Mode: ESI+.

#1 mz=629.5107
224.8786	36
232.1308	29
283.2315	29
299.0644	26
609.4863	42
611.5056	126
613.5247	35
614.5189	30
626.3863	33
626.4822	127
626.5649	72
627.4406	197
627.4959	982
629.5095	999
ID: Ion formula probably C38H70NaO5+. This ion alone may not settle the call. Retention 785 s.

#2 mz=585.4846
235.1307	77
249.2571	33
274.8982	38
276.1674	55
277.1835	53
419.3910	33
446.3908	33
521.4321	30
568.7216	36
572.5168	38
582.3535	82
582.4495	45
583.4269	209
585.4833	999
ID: Ion formula probably C38H65O4+. This scan alone may not settle the call. Retention 784 s.

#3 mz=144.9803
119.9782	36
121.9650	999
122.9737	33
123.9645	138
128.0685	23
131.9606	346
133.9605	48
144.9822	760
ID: Ion formula probably C2H7ClO3P+. This scan alone may not settle the call. Some main peaks are unassigned, so the spectrum may be mixed. Retention 801 s.

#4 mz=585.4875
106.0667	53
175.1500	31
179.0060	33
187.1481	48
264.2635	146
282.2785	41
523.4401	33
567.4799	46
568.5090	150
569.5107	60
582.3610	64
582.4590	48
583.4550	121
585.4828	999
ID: Ion formula probably C38H65O4+. This scan alone may not settle the call. Retention 792 s.

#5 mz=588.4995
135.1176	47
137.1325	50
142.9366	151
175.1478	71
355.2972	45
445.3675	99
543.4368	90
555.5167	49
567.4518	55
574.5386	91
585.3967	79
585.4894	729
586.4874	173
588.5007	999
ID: Ion formula probably C38H67O4+. What was isolated is the M+1 isotope of that ion. Retention 802 s.

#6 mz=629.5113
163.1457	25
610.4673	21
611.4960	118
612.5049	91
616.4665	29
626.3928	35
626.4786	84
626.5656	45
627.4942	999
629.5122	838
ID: Ion formula probably C38H70NaO5+. Retention 786 s.

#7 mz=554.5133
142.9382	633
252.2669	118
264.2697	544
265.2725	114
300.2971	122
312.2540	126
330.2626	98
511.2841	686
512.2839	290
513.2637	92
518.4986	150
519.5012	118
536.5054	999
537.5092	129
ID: C34H68NO4+; most likely C34H67NO4 as [M+H]+. No structure assigned. Retention 802 s.

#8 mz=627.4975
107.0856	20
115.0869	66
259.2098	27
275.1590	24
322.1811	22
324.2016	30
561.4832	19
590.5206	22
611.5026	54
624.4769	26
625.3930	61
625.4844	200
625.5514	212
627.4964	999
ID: Ion formula probably C40H67O5+. This scan alone may not settle the call. Retention 794 s.

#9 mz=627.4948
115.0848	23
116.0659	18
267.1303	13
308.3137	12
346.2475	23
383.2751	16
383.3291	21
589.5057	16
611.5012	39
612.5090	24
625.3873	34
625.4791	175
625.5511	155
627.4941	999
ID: Ion formula probably C40H67O5+. This scan alone may not settle the call. Retention 788 s.

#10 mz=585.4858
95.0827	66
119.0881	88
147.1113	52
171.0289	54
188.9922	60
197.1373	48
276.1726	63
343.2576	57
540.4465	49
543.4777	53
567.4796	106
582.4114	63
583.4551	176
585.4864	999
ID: Ion formula probably C38H65O4+. This scan alone may not settle the call. Retention 787 s.

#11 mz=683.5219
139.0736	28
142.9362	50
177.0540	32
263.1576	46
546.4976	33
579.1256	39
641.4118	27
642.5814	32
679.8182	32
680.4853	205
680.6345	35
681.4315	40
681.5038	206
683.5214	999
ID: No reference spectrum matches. Formula: undetermined. Retention 801 s.

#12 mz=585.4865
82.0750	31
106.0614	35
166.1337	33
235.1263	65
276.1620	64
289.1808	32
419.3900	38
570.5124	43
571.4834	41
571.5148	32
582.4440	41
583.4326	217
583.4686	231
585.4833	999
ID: Ion formula probably C38H65O4+. This scan alone may not settle the call. Retention 786 s.

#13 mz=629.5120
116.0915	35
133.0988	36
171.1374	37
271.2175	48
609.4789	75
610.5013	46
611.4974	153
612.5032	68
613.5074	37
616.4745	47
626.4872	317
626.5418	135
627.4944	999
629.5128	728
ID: Ion formula probably C38H70NaO5+. Retention 781 s.

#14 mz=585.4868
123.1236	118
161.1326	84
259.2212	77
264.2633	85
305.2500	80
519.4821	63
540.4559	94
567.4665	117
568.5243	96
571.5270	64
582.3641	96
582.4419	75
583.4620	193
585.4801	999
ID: Ion formula probably C38H65O4+. This scan alone may not settle the call. Retention 790 s.

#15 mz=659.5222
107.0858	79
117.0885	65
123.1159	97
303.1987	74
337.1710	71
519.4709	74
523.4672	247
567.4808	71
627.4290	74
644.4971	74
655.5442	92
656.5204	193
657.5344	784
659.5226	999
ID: Ion formula probably C39H72NaO6+. This ion alone may not settle the call. Retention 786 s.

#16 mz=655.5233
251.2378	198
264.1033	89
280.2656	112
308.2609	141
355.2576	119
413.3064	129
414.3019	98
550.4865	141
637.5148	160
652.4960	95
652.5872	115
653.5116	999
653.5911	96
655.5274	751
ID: Ion formula probably C37H71N2O7+. Retention 792 s.

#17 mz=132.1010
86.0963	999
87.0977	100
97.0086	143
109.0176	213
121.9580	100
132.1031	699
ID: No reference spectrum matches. Formula candidates: C6H14NO2+, score 0.13. Mass differences fit CH2O2 to 86.0963. Low-mass fragments fit 86.0963 C5H12N+. Commonly read as 86.0963 (leucine or isoleucine immonium), though other structures fit. Retention 780 s.

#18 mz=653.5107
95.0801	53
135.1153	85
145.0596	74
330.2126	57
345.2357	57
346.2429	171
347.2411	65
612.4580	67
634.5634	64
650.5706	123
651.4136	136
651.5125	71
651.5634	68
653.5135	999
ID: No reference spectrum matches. Formula: undetermined. Retention 798 s.

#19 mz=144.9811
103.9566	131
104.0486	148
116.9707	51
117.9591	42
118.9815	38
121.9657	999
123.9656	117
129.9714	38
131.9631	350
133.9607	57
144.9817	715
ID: Likely inorganic or metal-containing ion. (p = 0.80). Retention 802 s.

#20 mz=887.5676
459.2148	146
503.2385	248
515.2415	113
531.2336	443	C33H31N4O3+
549.2537	170
559.2339	566	C34H31N4O4+
591.2598	999	C35H35N4O5+
592.2608	414
608.2725	224	C36H38N3O6+
609.2652	423	C35H37N4O6+
610.2729	150
869.5492	129	C55H73N4O5+ (loss of H2O)
870.5649	98
887.5693	740	precursor
ID: Ion formula probably C55H75N4O6+. (p = 0.58). Retention 791 s.
Chance of each structure for C55H74N4O6 [M+H]+: Bacteriochlorophyll B, CC=C1c2cc3[nH]c4c(c3C)C(=O)C(C(=O)OC)c4c3nc(cc4[nH]c(cc(n2)C1C)c(C(C)=O)c4C)C(C)C3CCC(=O)OCC=C(C)CCCC(C)CCCC(C)CCCC(C)C, p=0.15 | C=Cc1c(=CO)c2cc3nc(c4c5nc(cc6[nH]c(cc1[nH]2)c(C)c6CC)=C(C)C5=C(O)C4C(=O)OC)C(CCC(=O)OCC=C(C)CCCC(C)CCCC(C)CCCC(C)C)C3C, p=0.05 | C=CC1=C(C)c2cc3[nH]c(c4c5[nH]c(cc6nc(cc1n2)C(CO)=C6CC)c(C)c5C(O)=C4C(=O)OC)C(CCC(=O)OCC=C(C)CCCC(C)CCCC(C)CCCC(C)C)C3C, p=0.04 | C=Cc1c(C)c2cc3nc(c4c5[nH]c(cc6nc(cc1[nH]2)C(CO)=C6CC)c(C)c5C(O)=C4C(=O)OC)C(CCC(=O)OCC=C(C)CCCC(C)CCCC(C)CCCC(C)C)C3C, p=0.04 | other, p=0.72

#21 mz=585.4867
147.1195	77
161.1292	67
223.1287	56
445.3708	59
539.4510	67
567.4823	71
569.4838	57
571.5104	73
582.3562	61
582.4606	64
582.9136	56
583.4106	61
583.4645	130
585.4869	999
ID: Ion formula probably C38H65O4+. This scan alone may not settle the call. Retention 790 s.

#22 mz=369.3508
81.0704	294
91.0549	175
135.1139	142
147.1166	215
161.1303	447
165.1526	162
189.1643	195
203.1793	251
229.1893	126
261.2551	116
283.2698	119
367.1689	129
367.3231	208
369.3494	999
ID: Ion formula probably C27H45+. Retention 797 s.

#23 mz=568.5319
161.0979	95
164.9182	251
200.8965	123
252.2629	223
253.2958	100
264.2684	999	C18H34N+
265.2665	195
266.2827	102	C18H36N+
383.2479	98
498.3610	112
550.5195	841	C35H68NO3+ (loss of H2O)
551.5221	444
565.4319	295
566.4313	163
ID: Probably Cer 35:1;O3, C35H69NO4, as [M+H]+. (p = 0.75). Retention 796 s.

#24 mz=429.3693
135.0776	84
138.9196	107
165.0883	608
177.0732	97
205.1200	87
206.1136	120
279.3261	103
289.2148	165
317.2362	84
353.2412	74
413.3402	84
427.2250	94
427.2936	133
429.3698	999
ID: The ion is C29H49O2+. This scan alone may not settle the call. Retention 799 s.

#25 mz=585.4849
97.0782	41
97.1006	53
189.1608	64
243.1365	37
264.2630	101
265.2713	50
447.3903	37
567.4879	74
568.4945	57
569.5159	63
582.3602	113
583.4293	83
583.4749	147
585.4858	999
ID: Ion formula probably C38H65O4+. This scan alone may not settle the call. Retention 791 s.

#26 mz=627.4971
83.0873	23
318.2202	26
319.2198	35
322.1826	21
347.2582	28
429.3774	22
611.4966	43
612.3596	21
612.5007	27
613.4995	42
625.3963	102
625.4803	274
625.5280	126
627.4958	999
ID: Ion formula probably C40H67O5+. This scan alone may not settle the call. Retention 802 s.

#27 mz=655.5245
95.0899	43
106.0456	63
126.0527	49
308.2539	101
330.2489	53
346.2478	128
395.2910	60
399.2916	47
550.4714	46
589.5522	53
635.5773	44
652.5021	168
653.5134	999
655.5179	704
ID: The ion is C37H71N2O7+. This scan alone may not settle the call. Retention 797 s.

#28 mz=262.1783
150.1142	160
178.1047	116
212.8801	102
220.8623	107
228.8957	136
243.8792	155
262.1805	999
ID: The ion is C16H24NO2+. This scan alone may not settle the call. Retention 795 s.

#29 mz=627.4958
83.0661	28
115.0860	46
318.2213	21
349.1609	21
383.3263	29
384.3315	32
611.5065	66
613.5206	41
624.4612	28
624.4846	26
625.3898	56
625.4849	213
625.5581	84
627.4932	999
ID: Ion formula probably C40H67O5+. This scan alone may not settle the call. Retention 803 s.

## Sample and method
Source: Mus musculus
Acquired on: maXis
Study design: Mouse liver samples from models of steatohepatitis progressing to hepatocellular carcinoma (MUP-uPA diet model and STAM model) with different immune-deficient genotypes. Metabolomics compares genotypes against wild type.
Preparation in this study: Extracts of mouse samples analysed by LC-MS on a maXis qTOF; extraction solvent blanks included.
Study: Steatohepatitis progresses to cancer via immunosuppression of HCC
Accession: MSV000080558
